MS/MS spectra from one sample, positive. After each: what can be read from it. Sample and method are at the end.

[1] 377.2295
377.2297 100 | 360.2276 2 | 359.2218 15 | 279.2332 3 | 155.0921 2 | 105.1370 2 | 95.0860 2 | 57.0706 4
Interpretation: Tentatively dinoprost, CCCCCC(O)C=CC1C(O)CC(O)C1CC=CCCCC(=O)O (C20H34O5, [M+Na]+). (p = 0.54). Retention time: 233 s.
Peak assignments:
  m/z 377.2297 precursor
  m/z 359.2218 C20H32NaO4+
  m/z 279.2332 C18H31O2+
  m/z 95.0860 C7H11+
  m/z 57.0706 C4H9+
Structure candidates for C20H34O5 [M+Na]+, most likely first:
  dinoprost, CCCCCC(O)C=CC1C(O)CC(O)C1CC=CCCCC(=O)O (0.54)
  Prostaglandin H1, CCCCCC(O)C=CC1C2CC(OO2)C1CCCCCCC(=O)O (0.08)
  5-F2c-IsoP, CCCCCC=CCC1C(O)CC(O)C1C=CC(O)CCCC(=O)O (0.05)
  not listed (0.33)

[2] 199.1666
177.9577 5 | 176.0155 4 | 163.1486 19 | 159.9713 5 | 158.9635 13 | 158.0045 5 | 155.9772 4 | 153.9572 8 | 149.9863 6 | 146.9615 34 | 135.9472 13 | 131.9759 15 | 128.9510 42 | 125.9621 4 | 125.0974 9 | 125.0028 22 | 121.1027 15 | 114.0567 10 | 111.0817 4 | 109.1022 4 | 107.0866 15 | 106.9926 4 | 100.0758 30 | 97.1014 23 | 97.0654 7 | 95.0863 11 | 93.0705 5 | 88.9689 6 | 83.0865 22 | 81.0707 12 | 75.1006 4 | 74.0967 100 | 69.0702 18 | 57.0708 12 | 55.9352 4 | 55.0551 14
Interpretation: Formula: undetermined. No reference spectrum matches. Retention time: 242 s.

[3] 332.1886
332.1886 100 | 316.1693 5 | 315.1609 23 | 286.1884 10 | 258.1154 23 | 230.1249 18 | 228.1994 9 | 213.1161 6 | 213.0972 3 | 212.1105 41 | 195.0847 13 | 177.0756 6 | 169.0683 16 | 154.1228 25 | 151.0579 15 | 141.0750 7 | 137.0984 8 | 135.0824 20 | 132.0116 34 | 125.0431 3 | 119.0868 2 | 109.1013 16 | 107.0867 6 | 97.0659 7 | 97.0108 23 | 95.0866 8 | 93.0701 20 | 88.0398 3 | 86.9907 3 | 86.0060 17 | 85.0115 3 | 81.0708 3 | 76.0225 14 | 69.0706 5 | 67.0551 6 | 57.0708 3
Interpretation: Ion C16H30NO4S+, likely [M+H]+ of C16H29NO4S; structure open. Likely class: Carboxylic acids and derivatives. (p = 0.83). Retention time: 239 s.
Peak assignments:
  m/z 332.1886 precursor
  m/z 315.1609 C16H27O4S+
  m/z 258.1154 C12H20NO3S+
  m/z 212.1105 C11H18NOS+
  m/z 169.0683 C9H13OS+
  m/z 154.1228 C9H16NO+
  m/z 151.0579 C9H11S+
  m/z 132.0116 C4H6NO2S+
  m/z 125.0431 C7H9S+
  m/z 109.1013 C8H13+
  m/z 107.0867 C8H11+
  m/z 97.0659 C6H9O+
  m/z 97.0108 C5H5S+
  m/z 95.0866 C7H11+
  m/z 93.0701 C7H9+
  m/z 88.0398 C3H6NO2+
  m/z 86.9907 C3H3OS+
  m/z 86.0060 C3H4NS+
  m/z 85.0115 C4H5S+
  m/z 81.0708 C6H9+
  m/z 76.0225 C2H6NS+
  m/z 69.0706 C5H9+
  m/z 67.0551 C5H7+
  m/z 57.0708 C4H9+
Structure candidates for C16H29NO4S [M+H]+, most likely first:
  CCCCOC(=O)CCCCCCCC1NC(C(=O)O)CS1 (in silico) (0.15)
  not listed (0.85)

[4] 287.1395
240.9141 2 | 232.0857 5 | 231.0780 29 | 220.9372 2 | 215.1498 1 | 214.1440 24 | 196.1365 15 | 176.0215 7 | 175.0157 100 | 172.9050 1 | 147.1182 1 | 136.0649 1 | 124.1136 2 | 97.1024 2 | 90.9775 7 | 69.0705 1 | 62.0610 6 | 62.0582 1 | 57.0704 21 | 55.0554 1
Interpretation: Ion C14H24O4P+, likely [M+H]+ of C14H23O4P; structure open. A better scan would help confirm this. (p = 0.85). Retention time: 242 s.
Peak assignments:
  m/z 231.0780 C10H16O4P+
  m/z 175.0157 C6H8O4P+
  m/z 57.0704 C4H9+
Structure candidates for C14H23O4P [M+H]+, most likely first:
  (2,4-ditert-butylphenyl) dihydrogen phosphate, CC(C)(C)c1ccc(OP(=O)(O)O)c(C(C)(C)C)c1 (0.30)
  (3,5-ditert-butylphenyl) dihydrogen phosphate, CC(C)(C)c1cc(OP(=O)(O)O)cc(C(C)(C)C)c1 (0.16)
  not listed (0.54)

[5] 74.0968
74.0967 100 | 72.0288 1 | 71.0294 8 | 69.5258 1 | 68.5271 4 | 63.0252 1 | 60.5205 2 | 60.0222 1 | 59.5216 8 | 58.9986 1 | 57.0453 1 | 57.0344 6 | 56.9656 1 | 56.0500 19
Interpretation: Tentative composition C4H12N+. Retention time: 235 s.

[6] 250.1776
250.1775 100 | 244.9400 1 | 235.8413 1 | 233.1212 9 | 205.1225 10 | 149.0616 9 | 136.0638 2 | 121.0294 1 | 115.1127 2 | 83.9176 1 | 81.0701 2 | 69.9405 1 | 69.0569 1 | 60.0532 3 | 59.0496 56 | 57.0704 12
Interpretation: Tentatively 13-aminotridec-8-enoic acid, NCCCCC=CCCCCCCC(=O)O or a related isomer (C13H25NO2, [M+Na]+). Likely class: Fatty Acyls. This ion alone may not settle the call. (p = 0.61). Retention time: 245 s.
Peak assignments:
  m/z 250.1775 precursor
  m/z 59.0496 C3H7O+
  m/z 57.0704 C4H9+

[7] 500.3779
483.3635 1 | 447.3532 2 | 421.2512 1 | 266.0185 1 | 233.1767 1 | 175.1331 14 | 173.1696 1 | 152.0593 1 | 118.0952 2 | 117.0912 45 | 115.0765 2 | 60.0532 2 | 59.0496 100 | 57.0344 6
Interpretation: [M+NH4]+ of C24H50O9, probably PPG (8), CC(O)COC(C)COC(C)COC(C)COC(C)COC(C)COC(C)COC(C)CO. Likely class: Organooxygen compounds. (p = 0.72). Retention time: 238 s.
Peak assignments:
  m/z 175.1331 C9H19O3+
  m/z 117.0912 C6H13O2+
  m/z 59.0496 C3H7O+
  m/z 57.0344 C3H5O+
Structure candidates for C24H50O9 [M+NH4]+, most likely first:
  PPG (8), CC(O)COC(C)COC(C)COC(C)COC(C)COC(C)COC(C)COC(C)CO (0.72)
  CC(O)COC(C)COC(C)COC(C)COCC(C)OCC(C)OCC(C)OCC(C)O (0.06)
  not listed (0.22)

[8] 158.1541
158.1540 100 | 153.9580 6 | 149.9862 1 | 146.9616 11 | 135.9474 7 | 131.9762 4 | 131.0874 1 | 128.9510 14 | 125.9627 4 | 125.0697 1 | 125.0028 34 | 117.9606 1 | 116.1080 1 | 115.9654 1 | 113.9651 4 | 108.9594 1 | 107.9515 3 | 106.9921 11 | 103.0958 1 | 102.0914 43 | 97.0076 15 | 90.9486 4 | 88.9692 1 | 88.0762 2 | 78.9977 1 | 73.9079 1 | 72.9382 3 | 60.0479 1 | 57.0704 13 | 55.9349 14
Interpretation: Ion C9H20NO+, likely [M+H]+ of C9H19NO; structure open. Retention time: 244 s.

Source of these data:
Organism: Mus musculus
Mass spectrometer: Q-Exactive
Preparation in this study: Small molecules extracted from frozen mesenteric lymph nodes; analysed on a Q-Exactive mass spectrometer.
Genotype: LDLR knockout
Medium: high-fat diet
Latitude and longitude as deposited: 32.84 N, 117.26 W
Treatment: room air control
Time: 4 weeks
Material: mesenteric lymph node
Dataset: Mouse Mesenteric Lymph Node Metabolites
